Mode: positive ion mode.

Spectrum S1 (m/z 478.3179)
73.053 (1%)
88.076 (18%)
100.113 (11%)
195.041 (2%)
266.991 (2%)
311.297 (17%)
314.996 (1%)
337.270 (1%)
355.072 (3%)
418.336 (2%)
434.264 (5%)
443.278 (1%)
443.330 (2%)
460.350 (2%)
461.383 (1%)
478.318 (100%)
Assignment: Fragments with one fitting formula: 100.113 C6H14N+, 88.076 C4H10NO+. Eluted at 4.0 min.

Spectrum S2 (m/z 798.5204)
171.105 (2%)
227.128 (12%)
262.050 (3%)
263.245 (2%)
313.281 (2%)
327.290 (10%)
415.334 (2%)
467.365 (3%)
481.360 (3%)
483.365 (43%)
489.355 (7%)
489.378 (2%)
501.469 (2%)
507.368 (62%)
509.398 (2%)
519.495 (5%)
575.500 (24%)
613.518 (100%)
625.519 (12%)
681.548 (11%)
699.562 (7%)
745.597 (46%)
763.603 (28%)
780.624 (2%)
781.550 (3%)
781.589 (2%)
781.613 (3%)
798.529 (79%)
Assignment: Ion formula probably C43H77NO10P+. This scan alone may not settle the call. Eluted at 5.7 min.
Peak assignments: 227.128 = C12H19O4+ | 327.290 = C20H39O3+ | 483.365 = C28H51O6+ | 489.355 = C30H49O5+ | 507.368 = C30H51O6+ | 519.495 = C38H63+ | 575.500 = C37H67O4+ | 613.518 = C40H69O4+ | 798.529 = C43H77NO10P+ (precursor)

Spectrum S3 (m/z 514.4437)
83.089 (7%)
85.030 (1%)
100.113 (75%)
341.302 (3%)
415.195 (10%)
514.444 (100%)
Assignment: Ion formula probably C30H60NO5+. This scan alone may not settle the call. Eluted at 4.5 min.
Peak assignments: 100.113 = C6H14N+ | 514.444 = C30H60NO5+ (precursor)

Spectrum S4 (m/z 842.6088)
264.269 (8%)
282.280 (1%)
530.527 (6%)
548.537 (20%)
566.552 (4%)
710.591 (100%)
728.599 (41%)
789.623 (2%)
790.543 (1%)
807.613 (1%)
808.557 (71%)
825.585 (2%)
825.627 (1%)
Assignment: Ion formula probably C42H88N3O11S+. Another ion of the same compound would help confirm this. Eluted at 5.6 min.
Peak assignments: 264.269 = C18H34N+ | 530.527 = C31H68N3O3+ | 548.537 = C36H70NO2+ | 728.599 = C41H82N3O5S+

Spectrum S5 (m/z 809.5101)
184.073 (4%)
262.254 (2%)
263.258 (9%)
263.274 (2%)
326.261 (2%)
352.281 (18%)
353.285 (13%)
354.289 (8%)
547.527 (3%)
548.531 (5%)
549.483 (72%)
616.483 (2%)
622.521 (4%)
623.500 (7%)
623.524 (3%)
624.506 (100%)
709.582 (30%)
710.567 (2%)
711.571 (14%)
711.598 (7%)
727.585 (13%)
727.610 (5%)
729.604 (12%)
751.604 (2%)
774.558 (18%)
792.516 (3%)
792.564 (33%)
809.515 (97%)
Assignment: Likely the lipid PI 32:1 (C41H77O13P, [M+H]+). Eluted at 5.1 min.
Peak assignments: 353.285 = C25H37O+ | 623.500 = C34H72O7P+ | 809.515 = C41H78O13P+ (precursor)

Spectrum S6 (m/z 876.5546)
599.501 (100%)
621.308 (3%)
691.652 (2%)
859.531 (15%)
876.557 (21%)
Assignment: Likely formula C45H79O13P ([M+NH4]+, ion C45H83NO13P+). Class: Glycerophospholipids. Eluted at 4.9 min.
Peak assignments: 599.501 = C39H67O4+ | 859.531 = C45H80O13P+ loss of NH3 | 876.557 = C45H83NO13P+ (precursor)

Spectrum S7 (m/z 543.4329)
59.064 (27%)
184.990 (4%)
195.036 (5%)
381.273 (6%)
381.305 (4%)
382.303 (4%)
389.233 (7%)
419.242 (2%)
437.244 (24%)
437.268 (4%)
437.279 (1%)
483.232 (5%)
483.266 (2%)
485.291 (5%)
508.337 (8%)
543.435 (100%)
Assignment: Ion formula probably C30H59N2O6+. Another ion of the same compound would help confirm this. Eluted at 4.0 min.

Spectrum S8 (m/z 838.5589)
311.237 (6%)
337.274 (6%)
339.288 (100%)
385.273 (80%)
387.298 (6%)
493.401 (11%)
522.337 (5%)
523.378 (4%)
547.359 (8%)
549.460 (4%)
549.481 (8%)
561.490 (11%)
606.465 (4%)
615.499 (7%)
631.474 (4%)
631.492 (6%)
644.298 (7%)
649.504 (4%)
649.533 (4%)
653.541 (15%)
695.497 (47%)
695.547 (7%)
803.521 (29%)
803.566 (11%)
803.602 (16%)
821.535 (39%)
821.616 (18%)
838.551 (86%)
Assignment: Losses from the precursor: NH3 to 821.535. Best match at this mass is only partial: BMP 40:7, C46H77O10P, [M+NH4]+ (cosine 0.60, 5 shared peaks). Eluted at 5.1 min.

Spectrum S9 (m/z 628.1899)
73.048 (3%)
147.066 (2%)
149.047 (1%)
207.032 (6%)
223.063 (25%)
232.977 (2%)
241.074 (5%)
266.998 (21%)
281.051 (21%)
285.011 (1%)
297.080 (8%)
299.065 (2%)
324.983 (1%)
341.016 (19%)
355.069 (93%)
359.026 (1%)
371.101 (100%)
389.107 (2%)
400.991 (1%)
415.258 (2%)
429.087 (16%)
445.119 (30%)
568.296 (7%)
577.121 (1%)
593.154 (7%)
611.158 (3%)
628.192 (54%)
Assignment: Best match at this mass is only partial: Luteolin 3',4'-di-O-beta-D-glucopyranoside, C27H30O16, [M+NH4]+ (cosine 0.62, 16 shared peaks). Eluted at 3.9 min.

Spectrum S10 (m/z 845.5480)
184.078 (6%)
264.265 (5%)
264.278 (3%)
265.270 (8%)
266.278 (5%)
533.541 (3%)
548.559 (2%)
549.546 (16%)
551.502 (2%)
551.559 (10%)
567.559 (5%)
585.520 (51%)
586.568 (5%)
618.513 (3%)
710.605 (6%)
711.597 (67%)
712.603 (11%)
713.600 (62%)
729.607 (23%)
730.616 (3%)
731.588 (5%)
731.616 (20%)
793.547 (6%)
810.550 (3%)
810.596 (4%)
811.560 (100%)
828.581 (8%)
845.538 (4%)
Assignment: Ion formula probably C45H82O12P+. Another ion of the same compound would help confirm this. Eluted at 5.6 min.

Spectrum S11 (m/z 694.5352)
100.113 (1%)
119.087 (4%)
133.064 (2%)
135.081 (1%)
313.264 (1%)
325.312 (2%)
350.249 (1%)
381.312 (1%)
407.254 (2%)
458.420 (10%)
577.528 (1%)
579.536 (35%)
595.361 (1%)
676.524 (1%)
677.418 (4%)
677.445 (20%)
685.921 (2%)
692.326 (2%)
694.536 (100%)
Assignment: Ion formula probably C37H77NO8P+. This scan alone may not settle the call. Eluted at 5.1 min.

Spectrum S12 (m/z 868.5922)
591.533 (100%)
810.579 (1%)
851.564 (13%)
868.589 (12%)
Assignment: Ion formula probably C46H87NNaO10S+. Another ion of the same compound would help confirm this. Eluted at 6.0 min.
Peak assignments: 851.564 = C46H84NaO10S+ loss of NH3 | 868.589 = C46H87NNaO10S+ (precursor)

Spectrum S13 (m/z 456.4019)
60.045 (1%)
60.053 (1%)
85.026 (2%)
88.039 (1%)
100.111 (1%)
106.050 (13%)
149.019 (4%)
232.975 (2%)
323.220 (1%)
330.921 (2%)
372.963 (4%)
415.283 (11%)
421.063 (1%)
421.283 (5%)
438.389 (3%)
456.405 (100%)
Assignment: Ion formula probably C27H54NO4+. Eluted at 4.2 min.

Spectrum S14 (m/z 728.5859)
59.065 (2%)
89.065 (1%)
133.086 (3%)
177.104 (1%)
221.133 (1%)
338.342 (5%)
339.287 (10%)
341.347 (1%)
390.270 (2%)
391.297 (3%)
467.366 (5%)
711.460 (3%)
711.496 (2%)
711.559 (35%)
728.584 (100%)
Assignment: Losses from the precursor: NH3 to 711.559. Fragments with one fitting formula: 133.086 C6H13O3+. Eluted at 4.2 min.

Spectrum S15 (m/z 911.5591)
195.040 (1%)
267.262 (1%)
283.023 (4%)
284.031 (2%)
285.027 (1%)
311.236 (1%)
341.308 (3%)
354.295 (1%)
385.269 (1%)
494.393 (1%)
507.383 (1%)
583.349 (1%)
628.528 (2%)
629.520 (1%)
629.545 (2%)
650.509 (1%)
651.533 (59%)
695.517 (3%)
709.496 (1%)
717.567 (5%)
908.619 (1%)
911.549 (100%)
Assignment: Likely formula C49H83O13P ([M+H]+, ion C49H84O13P+). Eluted at 5.8 min.
Peak assignments: 695.517 = C44H72O4P+ | 717.567 = C44H77O7+

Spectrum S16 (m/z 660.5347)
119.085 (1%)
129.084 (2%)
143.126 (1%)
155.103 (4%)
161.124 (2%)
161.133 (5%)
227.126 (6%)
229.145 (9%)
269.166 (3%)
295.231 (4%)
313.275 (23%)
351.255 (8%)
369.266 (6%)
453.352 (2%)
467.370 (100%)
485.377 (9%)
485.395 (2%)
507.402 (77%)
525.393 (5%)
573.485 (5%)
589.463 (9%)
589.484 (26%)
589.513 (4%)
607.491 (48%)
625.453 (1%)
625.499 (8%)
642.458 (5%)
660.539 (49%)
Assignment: Composition C37H74NO8+; not identified further. Much of the strong signal is not assigned to this ion. Eluted at 4.1 min.

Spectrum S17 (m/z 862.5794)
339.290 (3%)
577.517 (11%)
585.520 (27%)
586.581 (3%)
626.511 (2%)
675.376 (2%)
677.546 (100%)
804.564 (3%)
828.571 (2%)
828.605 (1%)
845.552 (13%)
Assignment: Likely the lipid PI O-36:4 (C45H81O12P, [M+NH4]+). This scan alone may not settle the call. Eluted at 5.6 min.
Peak assignments: 577.517 = C37H69O4+ | 677.546 = C38H78O7P+ | 845.552 = C45H82O12P+ loss of NH3

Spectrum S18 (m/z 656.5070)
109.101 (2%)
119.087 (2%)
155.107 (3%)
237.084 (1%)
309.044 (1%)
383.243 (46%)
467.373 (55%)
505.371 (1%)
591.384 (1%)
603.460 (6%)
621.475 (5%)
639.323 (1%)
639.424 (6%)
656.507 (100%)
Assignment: Ion formula probably C37H70NO8+. Eluted at 5.0 min.
Peak assignments: 155.107 = C9H15O2+ | 383.243 = C21H35O6+ | 467.373 = C28H51O5+ | 603.460 = C37H63O6+ loss of 2 H2O + NH3 | 621.475 = C37H65O7+ loss of H2O + NH3 | 656.507 = C37H70NO8+ (precursor)

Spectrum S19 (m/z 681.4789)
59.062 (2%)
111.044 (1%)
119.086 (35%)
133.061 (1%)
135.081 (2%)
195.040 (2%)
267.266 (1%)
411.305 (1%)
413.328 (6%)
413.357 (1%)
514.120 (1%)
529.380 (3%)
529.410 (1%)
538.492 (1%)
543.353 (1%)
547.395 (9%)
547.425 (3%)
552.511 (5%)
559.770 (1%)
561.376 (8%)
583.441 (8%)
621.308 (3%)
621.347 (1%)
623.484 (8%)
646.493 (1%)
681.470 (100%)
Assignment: Fragments with one fitting formula: 135.081 C9H11O+, 119.086 C9H11+. Eluted at 5.9 min.

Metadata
Source: Mus musculus
Sample: time: 36 weeks of age; strain: BTBR; treatment: high-fat diet (54% kcal lard); material: sciatic nerve; genotype: wild type; method: QTOF positive mode
Data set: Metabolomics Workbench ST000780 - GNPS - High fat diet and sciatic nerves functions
